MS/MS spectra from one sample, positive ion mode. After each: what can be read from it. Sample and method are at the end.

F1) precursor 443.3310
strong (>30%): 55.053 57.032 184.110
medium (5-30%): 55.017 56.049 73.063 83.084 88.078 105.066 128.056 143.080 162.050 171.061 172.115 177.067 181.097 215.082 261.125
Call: C23H48NaO6+; most likely C23H48O6 as [M+Na]+. No structure assigned. Likely class: Organooxygen compounds. This ion alone may not settle the call. Retention 164 s.
Peak formulas, by exact mass: 171.061 = C6H12NaO4+ | 83.084 = C6H11+ | 73.063 = C4H9O+ | 57.032 = C3H5O+ | 55.053 = C4H7+

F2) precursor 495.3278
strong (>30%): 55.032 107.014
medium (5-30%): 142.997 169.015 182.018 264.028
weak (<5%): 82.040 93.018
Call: Ion formula probably C28H47O7+. A better scan would help confirm this. Much of the strong signal is not assigned to this ion. Retention 166 s.

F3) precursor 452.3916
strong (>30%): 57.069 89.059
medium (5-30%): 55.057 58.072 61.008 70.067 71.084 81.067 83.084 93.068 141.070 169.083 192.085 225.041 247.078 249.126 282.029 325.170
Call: Ion formula probably C24H54NO6+. Retention 172 s.
Peak formulas, by exact mass: 93.068 = C7H9+ | 83.084 = C6H11+ | 71.084 = C5H11+ | 57.069 = C4H9+
Ranked candidates for C24H50O6 [M+NH4]+: CCCCCCCCCCCCCCOCCOCCOCCOCCOCCO (44%) | other (56%)

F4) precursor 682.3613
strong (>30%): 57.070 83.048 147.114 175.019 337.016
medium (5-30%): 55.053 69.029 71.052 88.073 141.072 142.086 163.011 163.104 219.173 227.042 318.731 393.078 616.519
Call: By mass alone: 57.070 C4H9+, 55.053 C4H7+. Retention 173 s.

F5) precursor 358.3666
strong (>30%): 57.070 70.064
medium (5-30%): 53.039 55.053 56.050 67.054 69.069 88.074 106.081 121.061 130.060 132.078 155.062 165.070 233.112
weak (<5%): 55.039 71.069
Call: Ion formula C22H48NO2+; adduct and structure open. A better scan would help confirm this. Retention 174 s.
Peak formulas, by exact mass: 88.074 = C4H10NO+ | 70.064 = C4H8N+ | 69.069 = C5H9+ | 67.054 = C5H7+ | 57.070 = C4H9+ | 56.050 = C3H6N+ | 55.053 = C4H7+ | 53.039 = C4H5+
Ranked candidates for C22H47NO2 [M+H]+: Stearyldiethanolamine, CCCCCCCCCCCCCCCCCCN(CCO)CCO (10%) | other (90%)

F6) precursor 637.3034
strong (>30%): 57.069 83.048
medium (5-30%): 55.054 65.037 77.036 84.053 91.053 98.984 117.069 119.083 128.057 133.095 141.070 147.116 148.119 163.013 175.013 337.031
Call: By mass alone: 141.070 C11H9+, 57.069 C4H9+, 55.054 C4H7+. Retention 174 s.

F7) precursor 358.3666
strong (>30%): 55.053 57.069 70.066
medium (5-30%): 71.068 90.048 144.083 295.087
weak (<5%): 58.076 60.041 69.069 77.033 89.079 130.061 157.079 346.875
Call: [M+H]+ of C22H47NO2; a weak lead is Stearyldiethanolamine, CCCCCCCCCCCCCCCCCCN(CCO)CCO or something close to it. Likely class: Organonitrogen compounds. Retention 175 s.
Peak formulas, by exact mass: 70.066 = C4H8N+ | 57.069 = C4H9+ | 55.053 = C4H7+
Ranked candidates for C22H47NO2 [M+H]+: Stearyldiethanolamine, CCCCCCCCCCCCCCCCCCN(CCO)CCO (52%) | other (48%)

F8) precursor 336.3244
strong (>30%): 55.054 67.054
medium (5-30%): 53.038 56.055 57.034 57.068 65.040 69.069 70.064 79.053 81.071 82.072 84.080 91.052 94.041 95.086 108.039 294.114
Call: A weak lead: FA 22:2 amide, C22H41NO, [M+H]+. Retention 175 s.
Peak formulas, by exact mass: 95.086 = C7H11+ | 84.080 = C5H10N+ | 81.071 = C6H9+ | 79.053 = C6H7+ | 70.064 = C4H8N+ | 69.069 = C5H9+ | 67.054 = C5H7+ | 65.040 = C5H5+ | 57.068 = C4H9+ | 57.034 = C3H5O+ | 55.054 = C4H7+ | 53.038 = C4H5+

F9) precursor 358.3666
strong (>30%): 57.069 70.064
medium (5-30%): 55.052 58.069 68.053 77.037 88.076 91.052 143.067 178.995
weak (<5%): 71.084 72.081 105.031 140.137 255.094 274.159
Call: [M+H]+ of C22H47NO2; a weak lead is Stearyldiethanolamine, CCCCCCCCCCCCCCCCCCN(CCO)CCO or something close to it. Likely class: Organonitrogen compounds. Retention 175 s.
Peak formulas, by exact mass: 88.076 = C4H10NO+ | 72.081 = C4H10N+ | 71.084 = C5H11+ | 70.064 = C4H8N+ | 57.069 = C4H9+
Ranked candidates for C22H47NO2 [M+H]+: Stearyldiethanolamine, CCCCCCCCCCCCCCCCCCN(CCO)CCO (54%) | other (46%)

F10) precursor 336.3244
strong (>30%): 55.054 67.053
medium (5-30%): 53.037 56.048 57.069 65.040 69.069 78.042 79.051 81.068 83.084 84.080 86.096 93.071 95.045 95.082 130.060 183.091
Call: A weak lead: FA 22:2 amide, C22H41NO, [M+H]+. Retention 175 s.
Peak formulas, by exact mass: 93.071 = C7H9+ | 86.096 = C5H12N+ | 84.080 = C5H10N+ | 83.084 = C6H11+ | 81.068 = C6H9+ | 69.069 = C5H9+ | 67.053 = C5H7+ | 65.040 = C5H5+ | 57.069 = C4H9+ | 56.048 = C3H6N+ | 55.054 = C4H7+

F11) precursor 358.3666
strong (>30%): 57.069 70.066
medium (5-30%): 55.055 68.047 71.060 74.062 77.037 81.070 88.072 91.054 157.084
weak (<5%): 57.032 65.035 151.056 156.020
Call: [M+H]+ of C22H47NO2; a weak lead is Stearyldiethanolamine, CCCCCCCCCCCCCCCCCCN(CCO)CCO or something close to it. Likely class: Organonitrogen compounds. Retention 177 s.
Peak formulas, by exact mass: 81.070 = C6H9+ | 70.066 = C4H8N+ | 57.069 = C4H9+ | 55.055 = C4H7+
Ranked candidates for C22H47NO2 [M+H]+: Stearyldiethanolamine, CCCCCCCCCCCCCCCCCCN(CCO)CCO (53%) | other (47%)

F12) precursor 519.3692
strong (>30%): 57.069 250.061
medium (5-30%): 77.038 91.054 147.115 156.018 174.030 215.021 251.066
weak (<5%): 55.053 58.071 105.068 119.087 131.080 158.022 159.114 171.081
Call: By mass alone: 91.054 C7H7+, 57.069 C4H9+. Retention 178 s.

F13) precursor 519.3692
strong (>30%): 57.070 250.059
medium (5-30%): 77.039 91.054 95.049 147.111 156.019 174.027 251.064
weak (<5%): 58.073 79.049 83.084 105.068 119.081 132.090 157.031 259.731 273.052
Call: By mass alone: 147.111 C6H15N2O2+, 57.070 C4H9+. Retention 179 s.

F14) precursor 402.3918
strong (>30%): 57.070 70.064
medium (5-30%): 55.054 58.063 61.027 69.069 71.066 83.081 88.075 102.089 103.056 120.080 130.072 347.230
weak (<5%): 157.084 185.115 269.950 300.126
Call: Ion formula probably C24H52NO3+. Retention 180 s.
Peak formulas, by exact mass: 88.075 = C4H10NO+ | 70.064 = C4H8N+ | 69.069 = C5H9+ | 61.027 = C2H5O2+ | 57.070 = C4H9+ | 55.054 = C4H7+
Ranked candidates for C24H51NO3 [M+H]+: 2-[2-(2-hydroxyethoxy)ethyl-octadecylamino]ethanol, CCCCCCCCCCCCCCCCCCN(CCO)CCOCCO (34%) | 2-[2-hydroxyethyl(2-octadecoxyethyl)amino]ethanol, CCCCCCCCCCCCCCCCCCOCCN(CCO)CCO (4%) | other (62%)

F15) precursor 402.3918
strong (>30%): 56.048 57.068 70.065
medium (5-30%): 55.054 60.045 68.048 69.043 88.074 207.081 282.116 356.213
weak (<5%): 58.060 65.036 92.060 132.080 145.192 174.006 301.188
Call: Tentative formulas, best first: C24H52NO3+, score 0.77. Under C24H52NO3+: fragment formulas: 88.074 C4H10NO+, 70.065 C4H8N+, 68.048 C4H6N+, 60.045 C2H6NO+, 57.068 C4H9+, 56.048 C3H6N+, 55.054 C4H7+. Retention 180 s.

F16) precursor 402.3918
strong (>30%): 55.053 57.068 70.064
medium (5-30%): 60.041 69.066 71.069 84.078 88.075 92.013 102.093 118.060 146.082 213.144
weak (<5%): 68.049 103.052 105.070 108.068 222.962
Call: Ion formula probably C24H52NO3+. Retention 181 s.
Peak formulas, by exact mass: 88.075 = C4H10NO+ | 70.064 = C4H8N+ | 57.068 = C4H9+ | 55.053 = C4H7+
Ranked candidates for C24H51NO3 [M+H]+: 2-[2-(2-hydroxyethoxy)ethyl-octadecylamino]ethanol, CCCCCCCCCCCCCCCCCCN(CCO)CCOCCO (34%) | 2-[2-hydroxyethyl(2-octadecoxyethyl)amino]ethanol, CCCCCCCCCCCCCCCCCCOCCN(CCO)CCO (4%) | other (62%)

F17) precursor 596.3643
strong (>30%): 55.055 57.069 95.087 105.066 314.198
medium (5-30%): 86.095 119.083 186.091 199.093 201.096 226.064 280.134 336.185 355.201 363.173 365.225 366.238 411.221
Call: By mass alone: 86.095 C5H12N+, 57.069 C4H9+, 55.055 C4H7+. Retention 183 s.

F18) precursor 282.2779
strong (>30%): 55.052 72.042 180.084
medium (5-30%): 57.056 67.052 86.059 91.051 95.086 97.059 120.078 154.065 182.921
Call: Ion formula probably C18H36NO+. Much of the strong signal is not assigned to this ion. Retention 183 s.

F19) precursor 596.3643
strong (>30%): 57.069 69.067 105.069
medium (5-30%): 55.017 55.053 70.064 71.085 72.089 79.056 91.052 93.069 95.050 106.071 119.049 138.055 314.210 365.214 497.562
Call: By mass alone: 95.050 C6H7O+, 79.056 C6H7+, 71.085 C5H11+, 70.064 C4H8N+, 57.069 C4H9+, 55.053 C4H7+, 55.017 C3H3O+. Retention 184 s.

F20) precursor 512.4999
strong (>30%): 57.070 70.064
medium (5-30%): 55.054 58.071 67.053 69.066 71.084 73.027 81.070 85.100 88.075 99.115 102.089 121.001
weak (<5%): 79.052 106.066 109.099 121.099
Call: Tentative formulas, best first: C32H66NO3+, score 0.68. Under C32H66NO3+: assigned ions: 106.066 C7H8N+, 99.115 C7H15+, 88.075 C4H10NO+, 85.100 C6H13+, 81.070 C6H9+, 73.027 C3H5O2+, 71.084 C5H11+, 70.064 C4H8N+, 67.053 C5H7+, 57.070 C4H9+, 55.054 C4H7+. Retention 185 s.

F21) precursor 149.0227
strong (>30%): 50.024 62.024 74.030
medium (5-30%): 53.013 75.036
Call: Ion formula probably C8H5O3+. A better scan would help confirm this. Much of the strong signal is not assigned to this ion. Retention 186 s.

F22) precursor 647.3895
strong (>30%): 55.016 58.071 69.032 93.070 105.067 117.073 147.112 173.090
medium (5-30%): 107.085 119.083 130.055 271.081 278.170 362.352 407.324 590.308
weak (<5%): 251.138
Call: By mass alone: 107.085 C8H11+, 93.070 C7H9+, 55.016 C3H3O+. Retention 191 s.

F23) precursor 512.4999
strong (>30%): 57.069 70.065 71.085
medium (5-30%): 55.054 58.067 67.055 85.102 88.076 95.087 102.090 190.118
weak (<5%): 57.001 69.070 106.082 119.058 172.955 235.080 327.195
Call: Tentative formulas, best first: C32H66NO3+, score 0.79. Under C32H66NO3+: fragments: 102.090 C5H12NO+, 95.087 C7H11+, 88.076 C4H10NO+, 85.102 C6H13+, 71.085 C5H11+, 70.065 C4H8N+, 69.070 C5H9+, 67.055 C5H7+, 57.069 C4H9+, 55.054 C4H7+. Retention 191 s.

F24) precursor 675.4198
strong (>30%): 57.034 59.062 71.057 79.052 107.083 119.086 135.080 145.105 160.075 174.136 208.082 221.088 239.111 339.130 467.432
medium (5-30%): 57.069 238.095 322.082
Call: By mass alone: 119.086 C9H11+, 59.062 C2H7N2+, 57.069 C4H9+, 57.034 C3H5O+. Retention 192 s.

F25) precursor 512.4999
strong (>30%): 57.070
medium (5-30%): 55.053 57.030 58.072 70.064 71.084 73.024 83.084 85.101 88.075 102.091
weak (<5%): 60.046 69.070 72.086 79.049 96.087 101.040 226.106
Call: Tentative formulas, best first: C32H66NO3+, score 0.71. Under C32H66NO3+: fragment formulas: 102.091 C5H12NO+, 88.075 C4H10NO+, 85.101 C6H13+, 83.084 C6H11+, 71.084 C5H11+, 70.064 C4H8N+, 60.046 C2H6NO+, 57.070 C4H9+, 55.053 C4H7+. Retention 192 s.

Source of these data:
Organism or sample type: Antarctic bacteria
MS platform: Agilent QTOF
Sample: treatment: sodium nitroprusside (SNP); medium: ISP4
Data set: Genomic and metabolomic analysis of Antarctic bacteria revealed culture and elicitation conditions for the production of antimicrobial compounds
Tags: Metabolome, Antarctic, Bacteria
